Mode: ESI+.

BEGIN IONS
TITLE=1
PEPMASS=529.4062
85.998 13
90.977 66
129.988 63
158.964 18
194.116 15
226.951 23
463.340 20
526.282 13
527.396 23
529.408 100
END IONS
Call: Unknown. RT 11.4 min.

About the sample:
Sample origin: Penicillium atramentosum
Instrument: impact
This injection: medium: cheese curd agar; strain: RS17; treatment: monoculture (no partner)
Title: Fungi IKproject pooledbiologicalreplicates MS2
